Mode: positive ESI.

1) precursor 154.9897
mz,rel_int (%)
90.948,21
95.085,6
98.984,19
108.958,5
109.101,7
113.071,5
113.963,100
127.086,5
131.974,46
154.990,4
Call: Reads as inorganic or metal-containing ion. Estimated probability 0.80. Observed at 5.1 min.

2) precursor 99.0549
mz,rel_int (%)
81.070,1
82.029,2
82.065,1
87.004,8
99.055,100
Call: C4H7N2O+; most likely C4H6N2O as [M+H]+. No structure assigned. Observed at 5.1 min.

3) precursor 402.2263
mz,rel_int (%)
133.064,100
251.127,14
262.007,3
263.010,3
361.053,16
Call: C23H32NO5+; most likely C23H28O5 as [M+NH4]+. No structure assigned. Likely class: Benzene and substituted derivatives. This scan alone may not settle the call. Estimated probability 0.93. Observed at 5.1 min.
Peaks: 251.127 C14H19O4+; 133.064 C9H9O+
Chance of each structure for C23H28O5 [M+NH4]+: C=C(C)C(=O)OCCOc1ccc(C(C)(C)c2ccc(OCCO)cc2)cc1 (in silico), p=0.18; none of these, p=0.82

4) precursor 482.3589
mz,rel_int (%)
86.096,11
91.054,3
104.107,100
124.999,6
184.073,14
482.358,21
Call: Probably LPC O-16:0, C24H52NO6P, as [M+H]+. Estimated probability 0.84. Observed at 5.2 min.
Peaks: 482.358 precursor; 184.073 C5H15NO4P+; 124.999 C2H6O4P+; 104.107 C5H14NO+; 86.096 C5H12N+

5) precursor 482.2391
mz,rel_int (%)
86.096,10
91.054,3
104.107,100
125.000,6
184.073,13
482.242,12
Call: Small ions: 104.107 C5H14NO+, 86.096 C5H12N+. Formula: undetermined. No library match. Observed at 5.2 min.

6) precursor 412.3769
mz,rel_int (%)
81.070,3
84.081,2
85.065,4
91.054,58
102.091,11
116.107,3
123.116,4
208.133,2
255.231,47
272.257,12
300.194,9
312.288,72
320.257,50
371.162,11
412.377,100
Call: C25H50NO3+; most likely C25H49NO3 as [M+H]+. No structure assigned. Likely class: Fatty Acyls. This scan alone may not settle the call. Estimated probability 0.83. Observed at 5.2 min.
Peaks: 412.377 precursor; 312.288 C19H38NO2+; 272.257 C16H34NO2+; 255.231 C16H31O2+; 123.116 C9H15+; 116.107 C6H14NO+; 102.091 C5H12NO+; 91.054 C7H7+; 85.065 C5H9O+
Chance of each structure for C25H49NO3 [M+H]+: CCCCCCCCCCCCCC(=O)OCCN1C(C)(C)CC(O)CC1(C)C (in silico), p=0.16; none of these, p=0.84

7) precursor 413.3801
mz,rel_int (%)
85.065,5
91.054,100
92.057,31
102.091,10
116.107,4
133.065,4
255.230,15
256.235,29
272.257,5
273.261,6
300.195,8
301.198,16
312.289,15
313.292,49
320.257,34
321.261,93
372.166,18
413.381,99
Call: Ion formula probably C25H50NO3+. What was isolated is the M+1 isotope of that ion. Observed at 5.2 min.

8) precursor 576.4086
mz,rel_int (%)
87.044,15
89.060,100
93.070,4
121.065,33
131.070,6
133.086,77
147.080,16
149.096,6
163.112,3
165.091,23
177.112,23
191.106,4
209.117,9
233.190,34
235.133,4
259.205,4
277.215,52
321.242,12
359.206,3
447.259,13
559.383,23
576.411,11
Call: Tentatively Anapoe-X-114, CC(C)(C)CC(C)(C)c1ccc(OCCOCCOCCOCCOCCOCCOCCOCCO)cc1 (C30H54O9, [M+NH4]+). Estimated probability 0.53. Observed at 5.2 min.
Peaks: 576.411 precursor; 559.383 C30H55O9+ (loss of NH3); 447.259 C22H39O9+; 277.215 C18H29O2+; 259.205 C18H27O+; 233.190 C16H25O+; 209.117 C12H17O3+; 177.112 C8H17O4+; 165.091 C10H13O2+; 149.096 C10H13O+; 147.080 C10H11O+; 133.086 C6H13O3+; 131.070 C6H11O3+; 121.065 C8H9O+; 89.060 C4H9O2+; 87.044 C4H7O2+
Chance of each structure for C30H54O9 [M+NH4]+: Anapoe-X-114, CC(C)(C)CC(C)(C)c1ccc(OCCOCCOCCOCCOCCOCCOCCOCCO)cc1, p=0.53; CCCCCCCCc1ccc(OCCOCCOCCOCCOCCOCCOCCOCCO)cc1, p=0.11; none of these, p=0.36

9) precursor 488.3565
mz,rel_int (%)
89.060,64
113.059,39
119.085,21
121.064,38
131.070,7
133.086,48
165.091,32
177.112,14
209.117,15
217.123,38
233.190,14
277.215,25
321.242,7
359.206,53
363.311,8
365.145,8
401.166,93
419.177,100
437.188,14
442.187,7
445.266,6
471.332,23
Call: Composition C26H50NO7+; not identified further. Likely class: Benzene and substituted derivatives. Estimated probability 1.00. Observed at 5.3 min.
Peaks: 471.332 C26H47O7+ (loss of NH3); 363.311 C20H43O5+; 359.206 C18H31O7+; 233.190 C16H25O+; 217.123 C14H17O2+; 209.117 C12H17O3+; 165.091 C10H13O2+; 131.070 C6H11O3+; 121.064 C8H9O+; 119.085 C9H11+; 113.059 C6H9O2+

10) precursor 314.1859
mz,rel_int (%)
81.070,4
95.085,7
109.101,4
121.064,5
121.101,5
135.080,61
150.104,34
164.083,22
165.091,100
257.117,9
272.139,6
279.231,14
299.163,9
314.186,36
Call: Ion formula probably C18H24N3O2+. This scan alone may not settle the call. Estimated probability 0.68. Observed at 5.3 min.
Peaks: 314.186 precursor; 272.139 C15H18N3O2+ (loss of C3H6); 165.091 C10H13O2+; 164.083 C10H12O2+•; 150.104 C10H14O+•; 135.080 C9H11O+; 121.101 C9H13+; 121.064 C8H9O+; 109.101 C8H13+; 95.085 C7H11+; 81.070 C6H9+

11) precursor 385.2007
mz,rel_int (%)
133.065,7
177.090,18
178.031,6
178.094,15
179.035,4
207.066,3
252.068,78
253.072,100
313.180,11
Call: Ion formula probably C18H34NaO5S+. This scan alone may not settle the call. Some main peaks are unassigned, so the spectrum may be mixed. Observed at 5.3 min.

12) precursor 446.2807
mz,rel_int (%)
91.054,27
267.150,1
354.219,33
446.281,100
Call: Tentatively Strepthonium A, CC(C)(C)CC(C)(C)c1ccc(OCCOCC[N+](C)(C)Cc2ccccc2)c(Cl)c1 (C27H41ClNO2, [M]+). Likely class: Benzene and substituted derivatives. Estimated probability 0.65. Observed at 5.3 min.
Peaks: 446.281 precursor; 354.219 C20H33ClNO2+ (loss of C7H8); 267.150 C16H24ClO+; 91.054 C7H7+
Chance of each structure for C27H41ClNO2 [M]+: Strepthonium A, CC(C)(C)CC(C)(C)c1ccc(OCCOCC[N+](C)(C)Cc2ccccc2)c(Cl)c1, p=0.65; none of these, p=0.35

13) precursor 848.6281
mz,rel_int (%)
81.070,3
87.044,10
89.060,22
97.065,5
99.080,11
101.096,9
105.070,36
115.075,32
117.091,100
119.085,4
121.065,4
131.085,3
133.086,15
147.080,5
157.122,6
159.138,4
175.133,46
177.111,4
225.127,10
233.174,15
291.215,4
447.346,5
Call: [M+NH4]+ of C42H86O15, probably CC(O)COC(C)COC(C)COC(C)COC(C)COC(C)COC(C)COC(C)COC(C)COC(C)COC(C)COC(C)COC(C)COC(C)CO. Likely class: Organooxygen compounds. Estimated probability 0.73. Observed at 5.3 min.
Peaks: 447.346 C28H47O4+; 233.174 C12H25O4+; 225.127 C16H17O+; 175.133 C9H19O3+; 159.138 C9H19O2+; 157.122 C9H17O2+; 147.080 C10H11O+; 133.086 C6H13O3+; 119.085 C9H11+; 117.091 C6H13O2+; 115.075 C6H11O2+; 105.070 C8H9+; 101.096 C6H13O+; 99.080 C6H11O+; 97.065 C6H9O+; 89.060 C4H9O2+ from *COC(C)CO; 87.044 C4H7O2+
Chance of each structure for C42H86O15 [M+NH4]+: CC(O)COC(C)COC(C)COC(C)COC(C)COC(C)COC(C)COC(C)COC(C)COC(C)COC(C)COC(C)COC(C)COC(C)CO, p=0.73; OCCCOCCCOCCCOCCCOCCCOCCCOCCCOCCCOCCCOCCCOCCCOCCCOCCCOCCCO, p=0.05; none of these, p=0.22

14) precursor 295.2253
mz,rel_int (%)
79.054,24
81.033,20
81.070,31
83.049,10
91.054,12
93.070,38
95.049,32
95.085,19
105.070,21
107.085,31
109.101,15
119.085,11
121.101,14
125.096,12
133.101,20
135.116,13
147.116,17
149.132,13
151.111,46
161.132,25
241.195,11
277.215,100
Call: Tentatively the lipid FA 18:3;O (C18H30O3, [M+H]+). Estimated probability 0.55. Observed at 5.4 min.
Peaks: 277.215 C18H29O2+ (loss of H2O); 241.195 C18H25+ (loss of 3 H2O); 161.132 C12H17+; 151.111 C10H15O+; 149.132 C11H17+; 147.116 C11H15+; 135.116 C10H15+; 133.101 C10H13+; 125.096 C8H13O+; 121.101 C9H13+; 119.085 C9H11+; 109.101 C8H13+; 107.085 C8H11+; 105.070 C8H9+; 95.085 C7H11+; 95.049 C6H7O+; 93.070 C7H9+; 91.054 C7H7+; 83.049 C5H7O+; 81.070 C6H9+; 81.033 C5H5O+; 79.054 C6H7+

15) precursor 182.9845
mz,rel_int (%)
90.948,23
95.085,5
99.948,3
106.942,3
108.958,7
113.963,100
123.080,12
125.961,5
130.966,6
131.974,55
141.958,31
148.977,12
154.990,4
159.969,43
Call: Reads as inorganic or metal-containing ion. Estimated probability 0.80. Observed at 5.4 min.

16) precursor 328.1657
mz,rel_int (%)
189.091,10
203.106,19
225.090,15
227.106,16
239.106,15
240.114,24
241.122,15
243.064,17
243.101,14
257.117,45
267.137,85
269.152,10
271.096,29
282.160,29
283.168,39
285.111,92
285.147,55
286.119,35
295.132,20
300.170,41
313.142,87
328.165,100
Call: Mass differences fit CO to 300.170, C3H6 to 286.119, CH2O2 to 282.160. Formula candidates: C18H22N3O3+, score 0.45. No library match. Observed at 5.4 min.

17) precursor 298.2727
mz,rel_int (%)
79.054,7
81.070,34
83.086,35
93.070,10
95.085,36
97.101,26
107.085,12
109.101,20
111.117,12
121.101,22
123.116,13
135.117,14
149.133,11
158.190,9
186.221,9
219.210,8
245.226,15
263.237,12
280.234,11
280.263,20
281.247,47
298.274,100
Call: Tentatively the lipid NAE 16:1 (C18H35NO2, [M+H]+). Estimated probability 0.92. Observed at 5.4 min.
Peaks: 298.274 precursor; 281.247 C18H33O2+ (loss of NH3); 280.263 C18H34NO+ (loss of H2O); 263.237 C18H31O+ (loss of H2O + NH3); 245.226 C18H29+ (loss of 2 H2O + NH3); 219.210 C16H27+ (loss of C2H9NO2); 186.221 C12H28N+; 158.190 C10H24N+; 149.133 C11H17+; 135.117 C10H15+; 123.116 C9H15+; 121.101 C9H13+; 111.117 C8H15+; 109.101 C8H13+; 107.085 C8H11+; 97.101 C7H13+; 95.085 C7H11+; 93.070 C7H9+; 83.086 C6H11+; 81.070 C6H9+; 79.054 C6H7+

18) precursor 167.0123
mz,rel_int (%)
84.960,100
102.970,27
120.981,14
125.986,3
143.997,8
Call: Reads as inorganic or metal-containing ion. Estimated probability 0.80. Observed at 5.4 min.

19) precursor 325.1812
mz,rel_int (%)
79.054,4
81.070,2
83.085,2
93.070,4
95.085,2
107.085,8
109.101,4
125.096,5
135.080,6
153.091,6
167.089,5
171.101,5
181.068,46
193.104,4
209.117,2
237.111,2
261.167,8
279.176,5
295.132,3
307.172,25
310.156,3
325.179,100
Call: Mass differences fit H2O to 307.172, CH2O2 to 279.176, CH2O2 + H2O to 261.167. Formula candidates: C18H29O3S+, score 0.79. If C18H29O3S+: fragment formulas: 307.172 C18H27O2S+, 279.176 C17H27OS+, 261.167 C17H25S+, 209.117 C12H17O3+, 193.104 C12H17S+, 181.068 C10H13OS+, 171.101 C9H15O3+, 167.089 C10H15S+, 153.091 C9H13O2+, 135.080 C9H11O+, 125.096 C8H13O+, 109.101 C8H13+, 107.085 C8H11+, 95.085 C7H11+, 93.070 C7H9+, 83.085 C6H11+, 81.070 C6H9+, 79.054 C6H7+. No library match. Observed at 5.4 min.

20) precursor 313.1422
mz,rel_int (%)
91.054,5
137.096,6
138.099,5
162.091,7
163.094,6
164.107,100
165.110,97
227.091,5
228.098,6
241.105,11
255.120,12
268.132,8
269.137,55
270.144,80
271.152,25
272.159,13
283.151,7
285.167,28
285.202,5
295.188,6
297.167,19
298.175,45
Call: Ion formula probably C19H21O4+. This scan alone may not settle the call. Observed at 5.5 min.

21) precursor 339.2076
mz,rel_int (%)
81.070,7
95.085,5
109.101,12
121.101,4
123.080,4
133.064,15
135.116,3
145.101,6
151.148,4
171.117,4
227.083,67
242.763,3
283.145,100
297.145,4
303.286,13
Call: Mass differences fit C4H8 to 283.145. Small ions: 145.101 C11H13+, 109.101 C8H13+, 95.085 C7H11+, 81.070 C6H9+. Formula candidates: C20H32ClO2+, score 0.10. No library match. Observed at 5.5 min.

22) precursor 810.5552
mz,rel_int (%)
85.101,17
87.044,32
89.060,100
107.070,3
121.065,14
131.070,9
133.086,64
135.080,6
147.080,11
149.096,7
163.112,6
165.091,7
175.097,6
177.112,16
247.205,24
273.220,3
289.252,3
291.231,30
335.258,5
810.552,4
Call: [M+NH4]+ of C41H76O14; a weak lead is CCCCCCCCCc1ccc(OCCOCCOCCOCCOCCOCCOCCOCCOCCOCCOCCOCCOCCO)cc1 or something close to it. Likely class: Phenol ethers. Estimated probability 0.52. Observed at 5.5 min.
Peaks: 810.552 precursor; 335.258 C21H35O3+; 291.231 C19H31O2+; 247.205 C17H27O+; 177.112 C8H17O4+; 175.097 C8H15O4+; 165.091 C10H13O2+; 163.112 C11H15O+; 149.096 C10H13O+; 147.080 C10H11O+; 135.080 C9H11O+; 133.086 C6H13O3+; 131.070 C6H11O3+; 121.065 C8H9O+; 89.060 C4H9O2+; 87.044 C4H7O2+; 85.101 C6H13+
Chance of each structure for C41H76O14 [M+NH4]+: CCCCCCCCCc1ccc(OCCOCCOCCOCCOCCOCCOCCOCCOCCOCCOCCOCCOCCO)cc1, p=0.23; CCCCCCC(C)(C)c1ccc(OCCOCCOCCOCCOCCOCCOCCOCCOCCOCCOCCOCCOCCO)cc1, p=0.05; CCC(C)CCC(CC)c1ccc(OCCOCCOCCOCCOCCOCCOCCOCCOCCOCCOCCOCCOCCO)cc1, p=0.05; CCCCCC(C)(CC)c1ccc(OCCOCCOCCOCCOCCOCCOCCOCCOCCOCCOCCOCCOCCO)cc1, p=0.03; none of these, p=0.64

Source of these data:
Species: Homo sapiens
Acquired on: Q Exactive
Preparation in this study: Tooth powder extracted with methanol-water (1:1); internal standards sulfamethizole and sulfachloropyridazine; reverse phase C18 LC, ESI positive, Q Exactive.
This injection: clinical group: no disease reported; extract: methanol-water (1:1); method: C18 reverse phase, ESI positive, Q Exactive; material: tooth powder
Study: phase2 1000 teeth
Accession: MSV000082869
